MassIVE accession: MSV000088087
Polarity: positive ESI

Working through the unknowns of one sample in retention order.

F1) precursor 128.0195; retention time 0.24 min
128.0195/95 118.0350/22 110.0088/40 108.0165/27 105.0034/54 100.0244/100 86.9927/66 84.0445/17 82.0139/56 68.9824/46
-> Likely magnesium adduct ion: MgC3H6NO3+. Estimated probability 0.92.

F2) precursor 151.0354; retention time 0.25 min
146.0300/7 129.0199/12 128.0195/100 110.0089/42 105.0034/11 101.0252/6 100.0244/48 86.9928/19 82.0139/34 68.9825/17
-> Likely magnesium adduct ion: MgC5H7N2O2+. Estimated probability 0.79.

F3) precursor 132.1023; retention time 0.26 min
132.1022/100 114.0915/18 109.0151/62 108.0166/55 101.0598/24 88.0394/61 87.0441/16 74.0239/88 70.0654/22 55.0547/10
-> C6H14NO2+; most likely C6H13NO2 as [M+H]+. No structure assigned. Estimated probability 0.76.
Fragment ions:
- 55.0547: C4H7+ (C2H7NO2 lost)
- 70.0654: C4H8N+ (C2H6O2 lost)
- 74.0239: C2H4NO2+ (C4H10 lost)
- 87.0441: C4H7O2+ (C2H7N lost)
- 88.0394: C3H6NO2+ (C3H8 lost)
- 101.0598: C5H9O2+ (CH5N lost)
- 114.0915: C6H12NO+ (H2O lost)
- 132.1022: C6H14NO2+ (precursor)
Possible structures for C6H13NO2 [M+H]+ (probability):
- Leucine, CC(C)CC(N)C(=O)O, p=8%
- N-Methylvaline, CNC(C(=O)O)C(C)C, p=3%
- none of these, p=89%
